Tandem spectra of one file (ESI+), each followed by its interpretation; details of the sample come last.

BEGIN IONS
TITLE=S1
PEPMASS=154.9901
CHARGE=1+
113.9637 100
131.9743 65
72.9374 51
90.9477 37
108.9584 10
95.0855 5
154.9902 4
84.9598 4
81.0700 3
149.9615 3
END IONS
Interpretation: Reads as inorganic or metal-containing ion. (p = 0.80). Elutes at 3.0 min.

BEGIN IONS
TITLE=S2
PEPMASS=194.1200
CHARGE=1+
194.1176 100 C11H16NO2+ precursor
135.0441 49 C8H7O2+ (loss of C3H9N)
89.0598 22
58.0656 17 C3H8N+
133.0862 5
81.0701 4 C6H9+
107.0487 3 C7H7O+ (loss of C4H9NO)
105.0698 3 C8H9+ (loss of C3H7NO2)
91.0542 2 C7H7+
133.1014 2 C10H13+ (loss of CH3NO2)
79.0544 2 C6H7+
109.0647 2 C7H9O+ (loss of C4H7NO)
107.0857 2 C8H11+ (loss of C3H5NO2)
87.0441 2 C4H7O2+
56.9653 2
136.0477 2
93.0697 2
134.9965 2
107.0704 2
73.0286 1
83.0492 1
81.0336 1
END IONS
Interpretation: Likely formula C11H15NO2 ([M+H]+, ion C11H16NO2+). (p = 0.80). Elutes at 3.0 min.
Possible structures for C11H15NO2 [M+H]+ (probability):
- Butyl 4-aminobenzoate, CCCCOC(=O)c1ccc(N)cc1: 0.20
- pentyl pyridine-4-carboxylate, CCCCCOC(=O)c1ccncc1: 0.04
- something else: 0.76

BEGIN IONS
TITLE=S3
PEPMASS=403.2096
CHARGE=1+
403.2106 100 C21H32NaO6+ precursor
107.0492 13 C7H7O+
67.0546 9 C5H7+
81.0701 9 C6H9+
187.0282 9
93.0702 8 C7H9+
137.0598 8 C8H9O2+
109.0649 5 C7H9O+
119.0855 4 C9H11+
331.1907 4 C20H27O4+ (loss of CH5NaO2)
177.1279 4 C12H17O+
91.0544 4 C7H7+
95.0858 4 C7H11+
131.0857 4 C10H11+
95.0490 4 C6H7O+
79.0545 4 C6H7+
117.0699 3 C9H9+
99.0807 3 C6H11O+
107.0855 3 C8H11+
145.1010 3 C11H13+
147.0805 3 C10H11O+
57.0340 3 C3H5O+
129.0700 3 C10H9+
121.1010 3 C9H13+
343.1211 2
81.0336 2 C5H5O+
313.1802 2 C20H25O3+ (loss of CH7NaO3)
139.0748 2 C8H11O2+
END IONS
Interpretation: Tentative composition C21H32NaO6+. (p = 0.81). Elutes at 3.0 min.

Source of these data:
Source given for the study: environmental samples
Instrument: Q Exactive
Preparation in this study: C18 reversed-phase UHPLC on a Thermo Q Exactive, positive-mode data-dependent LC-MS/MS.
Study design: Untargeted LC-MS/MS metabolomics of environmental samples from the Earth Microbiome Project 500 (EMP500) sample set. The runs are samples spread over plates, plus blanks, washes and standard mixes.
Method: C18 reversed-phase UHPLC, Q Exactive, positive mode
Project: EMP 500 Metabolomics
Keywords: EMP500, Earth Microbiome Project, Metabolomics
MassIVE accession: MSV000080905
